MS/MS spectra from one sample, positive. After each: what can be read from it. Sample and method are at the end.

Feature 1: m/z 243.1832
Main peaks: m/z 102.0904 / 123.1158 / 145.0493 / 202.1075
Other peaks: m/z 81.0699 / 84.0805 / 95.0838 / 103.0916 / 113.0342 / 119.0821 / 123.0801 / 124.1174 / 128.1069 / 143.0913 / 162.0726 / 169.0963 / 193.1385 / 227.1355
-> Low-mass fragments fit 128.1069 C7H14NO+, 123.1158 C9H15+, 84.0805 C5H10N+, 81.0699 C6H9+. Eluted at 14 s.

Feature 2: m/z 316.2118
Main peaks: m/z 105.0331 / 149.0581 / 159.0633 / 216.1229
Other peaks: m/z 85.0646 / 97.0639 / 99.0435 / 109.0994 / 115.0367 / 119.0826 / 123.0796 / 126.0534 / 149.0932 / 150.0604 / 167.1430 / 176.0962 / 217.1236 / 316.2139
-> [M+H]+ of C16H29NO5; a weak lead is COC(=O)CCC(=O)OCCN1C(C)(C)CC(O)CC1(C)C or something close to it. Eluted at 66 s.
Chance of each structure for C16H29NO5 [M+H]+: COC(=O)CCC(=O)OCCN1C(C)(C)CC(O)CC1(C)C (41%) | C=C(CC(=O)OC)OOCCN1C(C)(C)CC(O)CC1(C)C (7%) | COC(=O)CCC(=O)OCCN1C(C)(C)CCC(O)C1(C)C (5%) | none of these (47%)
Annotated peaks: 316.2139 C16H30NO5+ (precursor) | 216.1229 C10H18NO4+ | 167.1430 C11H19O+ | 159.0633 C7H11O4+ | 149.0581 C9H9O2+ | 126.0534 C6H8NO2+ | 105.0331 C7H5O+ | 99.0435 C5H7O2+ | 97.0639 C6H9O+ | 85.0646 C5H9O+

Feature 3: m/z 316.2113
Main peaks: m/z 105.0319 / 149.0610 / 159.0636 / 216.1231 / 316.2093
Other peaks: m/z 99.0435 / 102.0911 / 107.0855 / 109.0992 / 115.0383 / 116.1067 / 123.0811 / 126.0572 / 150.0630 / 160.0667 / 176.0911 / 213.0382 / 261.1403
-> [M+H]+ of C16H29NO5; a weak lead is COC(=O)CCC(=O)OCCN1C(C)(C)CC(O)CC1(C)C or something close to it. Eluted at 100 s.
Chance of each structure for C16H29NO5 [M+H]+: COC(=O)CCC(=O)OCCN1C(C)(C)CC(O)CC1(C)C (41%) | C=C(CC(=O)OC)OOCCN1C(C)(C)CC(O)CC1(C)C (7%) | COC(=O)CCC(=O)OCCN1C(C)(C)CCC(O)C1(C)C (5%) | none of these (47%)
Annotated peaks: 316.2093 C16H30NO5+ (precursor) | 216.1231 C10H18NO4+ | 176.0911 C7H14NO4+ | 159.0636 C7H11O4+ | 116.1067 C6H14NO+ | 115.0383 C5H7O3+ | 107.0855 C8H11+ | 105.0319 C7H5O+ | 102.0911 C5H12NO+ | 99.0435 C5H7O2+

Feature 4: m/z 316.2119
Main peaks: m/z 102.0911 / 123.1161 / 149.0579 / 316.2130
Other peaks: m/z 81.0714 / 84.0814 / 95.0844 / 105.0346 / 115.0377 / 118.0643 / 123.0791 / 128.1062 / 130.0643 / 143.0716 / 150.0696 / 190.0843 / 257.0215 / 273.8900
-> Likely formula C16H29NO5 ([M+H]+, ion C16H30NO5+). Class: Fatty Acyls. Eluted at 127 s.
Chance of each structure for C16H29NO5 [M+H]+: COC(=O)CCC(=O)OCCN1C(C)(C)CC(O)CC1(C)C (21%) | COC(=O)CCC(=O)OC1CC(C)(C)N(CCO)C(C)(C)C1 (in silico) (6%) | none of these (73%)
Annotated peaks: 316.2130 C16H30NO5+ (precursor) | 149.0579 C9H9O2+ | 130.0643 C9H8N+ | 128.1062 C7H14NO+ | 123.1161 C9H15+ | 118.0643 C8H8N+ | 115.0377 C5H7O3+ | 102.0911 C5H12NO+ | 95.0844 C7H11+ | 84.0814 C5H10N+

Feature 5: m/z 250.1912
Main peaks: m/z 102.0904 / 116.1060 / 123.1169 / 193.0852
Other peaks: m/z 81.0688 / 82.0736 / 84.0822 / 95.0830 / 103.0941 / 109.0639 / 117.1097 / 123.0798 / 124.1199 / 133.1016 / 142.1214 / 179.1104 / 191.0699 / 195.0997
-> Ranked ion formulas (unconfirmed): C14H24N3O+, score 0.51. Top candidate: [M+H]+ of C14H23N3O. If C14H24N3O+: main product ions: 142.1214 C8H16NO+, 133.1016 C10H13+, 123.1169 C9H15+, 116.1060 C6H14NO+, 109.0639 C7H9O+, 102.0904 C5H12NO+, 81.0688 C6H9+. Eluted at 142 s.

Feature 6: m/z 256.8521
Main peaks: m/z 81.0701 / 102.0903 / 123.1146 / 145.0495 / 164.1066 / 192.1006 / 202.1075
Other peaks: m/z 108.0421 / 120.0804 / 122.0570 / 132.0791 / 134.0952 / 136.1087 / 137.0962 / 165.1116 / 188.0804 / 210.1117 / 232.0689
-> No confident match or formula. Eluted at 148 s.

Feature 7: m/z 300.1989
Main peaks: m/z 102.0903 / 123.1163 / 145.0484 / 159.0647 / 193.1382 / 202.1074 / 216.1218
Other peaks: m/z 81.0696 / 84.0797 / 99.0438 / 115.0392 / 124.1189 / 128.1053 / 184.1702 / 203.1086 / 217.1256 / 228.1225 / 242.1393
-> Reads as magnesium adduct ion (MgC12H31NO4Na+). Eluted at 158 s.

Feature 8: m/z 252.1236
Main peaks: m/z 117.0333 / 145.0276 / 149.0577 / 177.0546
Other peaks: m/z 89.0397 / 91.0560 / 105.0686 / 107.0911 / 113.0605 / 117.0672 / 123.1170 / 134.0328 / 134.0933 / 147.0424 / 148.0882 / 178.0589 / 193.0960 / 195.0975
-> Reads as calcium adduct ion (CaC7H22N3O4+). Eluted at 163 s.

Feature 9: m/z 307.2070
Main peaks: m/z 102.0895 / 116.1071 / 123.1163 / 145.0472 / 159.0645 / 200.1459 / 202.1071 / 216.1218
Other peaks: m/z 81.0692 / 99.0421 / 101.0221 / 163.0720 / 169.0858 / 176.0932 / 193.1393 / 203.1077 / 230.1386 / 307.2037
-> Low-mass fragments fit 123.1163 C9H15+, 116.1071 C6H14NO+, 81.0692 C6H9+. Eluted at 166 s.

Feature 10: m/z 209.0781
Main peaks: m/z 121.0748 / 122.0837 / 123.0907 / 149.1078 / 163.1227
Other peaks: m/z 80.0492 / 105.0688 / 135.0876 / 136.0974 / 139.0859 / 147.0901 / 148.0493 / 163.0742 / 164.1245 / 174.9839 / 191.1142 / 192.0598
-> Low-mass fragments fit 80.0492 C5H6N+. Eluted at 171 s.

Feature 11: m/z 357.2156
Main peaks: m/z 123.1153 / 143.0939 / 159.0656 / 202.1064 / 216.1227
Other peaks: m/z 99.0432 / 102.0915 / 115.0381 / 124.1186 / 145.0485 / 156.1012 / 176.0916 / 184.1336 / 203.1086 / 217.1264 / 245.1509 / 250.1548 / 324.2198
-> Reads as magnesium adduct ion (MgC17H34N2O2Cl+). Eluted at 176 s.

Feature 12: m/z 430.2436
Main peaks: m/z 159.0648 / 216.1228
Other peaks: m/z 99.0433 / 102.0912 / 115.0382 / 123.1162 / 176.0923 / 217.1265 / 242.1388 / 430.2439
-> Likely COC(=O)CCC(=O)OCCN1C(C)(C)CC(OC(=O)CCC(=O)OC)CC1(C)C (C21H35NO8, [M+H]+). Class: Carboxylic acids and derivatives. Eluted at 178 s.
Chance of each structure for C21H35NO8 [M+H]+: COC(=O)CCC(=O)OCCN1C(C)(C)CC(OC(=O)CCC(=O)OC)CC1(C)C (78%) | none of these (22%)
Annotated peaks: 430.2439 C21H36NO8+ (precursor) | 242.1388 C12H20NO4+ | 216.1228 C10H18NO4+ | 159.0648 C7H11O4+ (piece *CCOC(=O)CCC(=O)OC) | 123.1162 C9H15+ | 115.0382 C5H7O3+ (piece *C(=O)CCC(=O)OC) | 102.0912 C5H12NO+ | 99.0433 C5H7O2+

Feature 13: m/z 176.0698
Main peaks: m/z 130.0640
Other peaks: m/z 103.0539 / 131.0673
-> Likely Indole-3-acetic acid, O=C(O)Cc1c[nH]c2ccccc12 (C10H9NO2, [M+H]+). Class: Indoles and derivatives. Eluted at 184 s.
Chance of each structure for C10H9NO2 [M+H]+: Indole-3-acetic acid, O=C(O)Cc1c[nH]c2ccccc12 (71%) | none of these (29%)
Annotated peaks: 130.0640 C9H8N+ indolylmethyl (quinolinium) | 103.0539 C8H7+ (C2H3NO2 lost)

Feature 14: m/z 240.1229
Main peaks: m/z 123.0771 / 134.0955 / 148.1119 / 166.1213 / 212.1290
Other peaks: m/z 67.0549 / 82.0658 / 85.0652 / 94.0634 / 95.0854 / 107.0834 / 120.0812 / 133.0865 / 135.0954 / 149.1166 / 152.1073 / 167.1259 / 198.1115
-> Likely formula C12H17NO4 ([M+H]+, ion C12H18NO4+). Eluted at 189 s.
Annotated peaks: 198.1115 C10H16NO3+ (C2H2O lost) | 166.1213 C10H16NO+ (C2H2O3 lost) | 152.1073 C9H14NO+ (C3H4O3 lost) | 148.1119 C10H14N+ (C2H4O4 lost) | 134.0955 C9H12N+ | 133.0865 C6H13O3+ | 120.0812 C8H10N+ | 95.0854 C7H11+ | 85.0652 C5H9O+ | 82.0658 C5H8N+ | 67.0549 C5H7+

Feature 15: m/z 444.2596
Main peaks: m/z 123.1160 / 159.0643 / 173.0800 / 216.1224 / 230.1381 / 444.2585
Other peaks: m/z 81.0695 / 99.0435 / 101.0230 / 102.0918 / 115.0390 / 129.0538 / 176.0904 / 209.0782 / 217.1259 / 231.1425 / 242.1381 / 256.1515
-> Tentative composition C22H38NO8+. Eluted at 191 s.
Chance of each structure for C22H37NO8 [M+H]+: CCOC(=O)CCC(=O)OCCN1C(C)(C)CC(OC(=O)CCC(=O)OC)CC1(C)C (in silico) (12%) | none of these (88%)
Annotated peaks: 444.2585 C22H38NO8+ (precursor) | 256.1515 C13H22NO4+ | 242.1381 C12H20NO4+ | 230.1381 C11H20NO4+ | 216.1224 C10H18NO4+ | 176.0904 C7H14NO4+ | 173.0800 C8H13O4+ | 159.0643 C7H11O4+ | 129.0538 C6H9O3+ | 123.1160 C9H15+ | 115.0390 C5H7O3+ | 102.0918 C5H12NO+ | 101.0230 C4H5O3+ | 99.0435 C5H7O2+ | 81.0695 C6H9+

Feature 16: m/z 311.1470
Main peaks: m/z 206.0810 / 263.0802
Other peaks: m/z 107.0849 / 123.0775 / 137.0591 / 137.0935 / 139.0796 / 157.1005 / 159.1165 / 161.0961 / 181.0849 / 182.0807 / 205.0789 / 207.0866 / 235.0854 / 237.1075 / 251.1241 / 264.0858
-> Tentative composition C16H23O6+. A better scan would help confirm this. Much of the strong signal is not assigned to this ion. Eluted at 206 s.

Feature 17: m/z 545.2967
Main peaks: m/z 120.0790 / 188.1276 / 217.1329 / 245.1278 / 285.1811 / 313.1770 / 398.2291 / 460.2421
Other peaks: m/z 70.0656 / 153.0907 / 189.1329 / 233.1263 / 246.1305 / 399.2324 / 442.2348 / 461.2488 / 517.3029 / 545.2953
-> [M+H]+ of C28H40N4O7; a weak lead is Koshidacin B, CC1(C)NC(=O)C(CCCCCC(=O)C(O)CO)NC(=O)C2CCCN2C(=O)C(Cc2ccccc2)NC1=O or something close to it. Class: Carboxylic acids and derivatives. Eluted at 219 s.
Chance of each structure for C28H40N4O7 [M+H]+: Koshidacin B, CC1(C)NC(=O)C(CCCCCC(=O)C(O)CO)NC(=O)C2CCCN2C(=O)C(Cc2ccccc2)NC1=O (58%) | none of these (42%)
Annotated peaks: 545.2953 C28H41N4O7+ (precursor) | 517.3029 C27H41N4O6+ (CO lost) | 461.2488 C26H37O7+ (C2H4N4 lost) | 460.2421 C24H34N3O6+ (C4H7NO lost) | 285.1811 C14H25N2O4+ | 245.1278 C14H17N2O2+ | 233.1263 C13H17N2O2+ | 217.1329 C13H17N2O+ | 188.1276 C9H18NO3+ | 153.0907 C9H13O2+ | 120.0790 C8H10N+ | 70.0656 C4H8N+

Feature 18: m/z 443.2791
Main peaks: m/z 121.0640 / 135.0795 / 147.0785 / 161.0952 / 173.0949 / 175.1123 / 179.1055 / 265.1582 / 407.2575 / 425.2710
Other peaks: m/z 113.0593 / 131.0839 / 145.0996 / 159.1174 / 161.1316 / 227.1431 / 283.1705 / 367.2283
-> Likely formula C27H38O5 ([M+H]+, ion C27H39O5+). Class: Steroids and steroid derivatives. Eluted at 232 s.
Annotated peaks: 407.2575 C27H35O3+ (2 H2O lost) | 265.1582 C19H21O+ | 227.1431 C16H19O+ | 179.1055 C11H15O2+ | 173.0949 C12H13O+ | 161.1316 C12H17+ | 161.0952 C11H13O+ | 145.0996 C11H13+ | 135.0795 C9H11O+ | 131.0839 C10H11+ | 121.0640 C8H9O+ | 113.0593 C6H9O2+

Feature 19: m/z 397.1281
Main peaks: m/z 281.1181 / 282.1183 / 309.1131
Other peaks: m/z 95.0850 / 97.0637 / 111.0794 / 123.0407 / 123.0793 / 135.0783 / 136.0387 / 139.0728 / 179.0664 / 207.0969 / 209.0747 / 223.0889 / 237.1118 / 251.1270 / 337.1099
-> Tentative composition C22H21O7+. Eluted at 238 s.
Chance of each structure for C22H20O7 [M+H]+: methyl 4,4'-dimethoxy vulpinate, COC(=O)C(=C1OC(=O)C(c2ccc(OC)cc2)=C1OC)c1ccc(OC)cc1 (15%) | none of these (85%)
Annotated peaks: 309.1131 C19H17O4+ (C3H4O3 lost) | 281.1181 C18H17O3+ | 111.0794 C7H11O+ | 97.0637 C6H9O+ | 95.0850 C7H11+

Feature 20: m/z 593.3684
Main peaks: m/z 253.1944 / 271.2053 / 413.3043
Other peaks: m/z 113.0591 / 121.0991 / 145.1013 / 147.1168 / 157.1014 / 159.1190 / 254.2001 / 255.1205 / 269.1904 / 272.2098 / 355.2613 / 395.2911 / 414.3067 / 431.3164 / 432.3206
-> [M+H]+ of C33H52O9; a weak lead is CC1C2C(CC3C4CC=C5CC(O)CCC5(C)C4CCC32C)OC12CCC(C)(COC1OC(CO)C(O)C(O)C1O)O2 or something close to it. Class: Steroids and steroid derivatives. Eluted at 251 s.
Annotated peaks: 431.3164 C27H43O4+ | 413.3043 C27H41O3+ | 395.2911 C27H39O2+ | 355.2613 C24H35O2+ | 271.2053 C19H27O+ | 269.1904 C19H25O+ | 255.1205 C13H19O5+ | 253.1944 C19H25+ | 157.1014 C12H13+ | 147.1168 C11H15+ | 145.1013 C11H13+ | 113.0591 C6H9O2+

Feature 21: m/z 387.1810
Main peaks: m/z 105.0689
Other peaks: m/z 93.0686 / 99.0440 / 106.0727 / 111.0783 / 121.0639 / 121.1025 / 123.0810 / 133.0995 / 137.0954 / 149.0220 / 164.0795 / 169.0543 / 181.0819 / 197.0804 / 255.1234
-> [M+H]+ of C22H26O6; a weak lead is Cc1ccc(C2OC3COC(c4ccc(C)cc4)OC3C(C(O)CO)O2)cc1 or something close to it. Eluted at 255 s.
Chance of each structure for C22H26O6 [M+H]+: Cc1ccc(C2OC3COC(c4ccc(C)cc4)OC3C(C(O)CO)O2)cc1 (40%) | Cc1cccc(C2OC3COC(c4cccc(C)c4)OC3C(C(O)CO)O2)c1 (9%) | Cc1ccc(C2OC3COC(c4ccccc4C)OC3C(C(O)CO)O2)cc1 (8%) | none of these (43%)
Annotated peaks: 255.1234 C13H19O5+ | 197.0804 C10H13O4+ | 149.0220 C8H5O3+ | 137.0954 C9H13O+ | 133.0995 C10H13+ | 121.0639 C8H9O+ | 105.0689 C8H9+ | 99.0440 C5H7O2+ | 93.0686 C7H9+

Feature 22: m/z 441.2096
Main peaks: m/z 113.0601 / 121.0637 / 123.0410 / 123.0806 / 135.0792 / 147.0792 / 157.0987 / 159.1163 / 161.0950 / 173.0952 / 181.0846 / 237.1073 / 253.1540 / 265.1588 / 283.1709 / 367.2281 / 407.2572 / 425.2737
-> Low-mass fragments fit 159.1163 C12H15+, 113.0601 C6H9O2+. Eluted at 259 s.

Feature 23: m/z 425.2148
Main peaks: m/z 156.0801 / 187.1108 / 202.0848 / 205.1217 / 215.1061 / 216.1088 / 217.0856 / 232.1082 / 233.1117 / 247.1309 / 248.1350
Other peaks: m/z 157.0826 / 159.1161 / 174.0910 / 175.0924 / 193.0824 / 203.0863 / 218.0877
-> Tentative composition C20H34NaO8+. The call may need more than this one scan. Eluted at 260 s.
Annotated peaks: 247.1309 C13H20NaO3+ | 232.1082 C14H16O3+• | 217.0856 C13H13O3+ | 215.1061 C14H15O2+ | 205.1217 C13H17O2+ | 193.0824 C9H14NaO3+ | 187.1108 C13H15O+ | 159.1161 C12H15+

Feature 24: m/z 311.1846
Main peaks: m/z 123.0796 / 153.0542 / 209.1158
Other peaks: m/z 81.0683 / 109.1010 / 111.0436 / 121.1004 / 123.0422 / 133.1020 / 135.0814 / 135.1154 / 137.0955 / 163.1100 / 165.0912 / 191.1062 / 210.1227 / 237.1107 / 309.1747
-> Tentative composition C17H27O5+. Eluted at 261 s.
Chance of each structure for C17H26O5 [M+H]+: COCCCOc1cc(CC(C(=O)O)C(C)C)ccc1OC (34%) | none of these (66%)
Annotated peaks: 210.1227 C12H18O3+• | 209.1158 C12H17O3+ | 191.1062 C12H15O2+ | 165.0912 C10H13O2+ | 163.1100 C11H15O+ | 153.0542 C8H9O3+ | 137.0955 C9H13O+ | 135.1154 C10H15+ | 121.1004 C9H13+ | 111.0436 C6H7O2+ | 109.1010 C8H13+ | 81.0683 C6H9+

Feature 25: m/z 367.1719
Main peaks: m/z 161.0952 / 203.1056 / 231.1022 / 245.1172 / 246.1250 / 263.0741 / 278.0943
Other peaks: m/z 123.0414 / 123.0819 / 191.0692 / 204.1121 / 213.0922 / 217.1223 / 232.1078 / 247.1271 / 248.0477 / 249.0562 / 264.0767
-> Tentative composition C17H28NaO7+. A better scan would help confirm this. Eluted at 263 s.
Annotated peaks: 246.1250 C15H18O3+• | 245.1172 C15H17O3+ | 231.1022 C14H15O3+ | 217.1223 C14H17O2+ | 191.0692 C11H11O3+ | 161.0952 C11H13O+

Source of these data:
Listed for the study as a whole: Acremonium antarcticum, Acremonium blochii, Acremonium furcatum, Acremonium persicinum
Acquired on: impact HD
Preparation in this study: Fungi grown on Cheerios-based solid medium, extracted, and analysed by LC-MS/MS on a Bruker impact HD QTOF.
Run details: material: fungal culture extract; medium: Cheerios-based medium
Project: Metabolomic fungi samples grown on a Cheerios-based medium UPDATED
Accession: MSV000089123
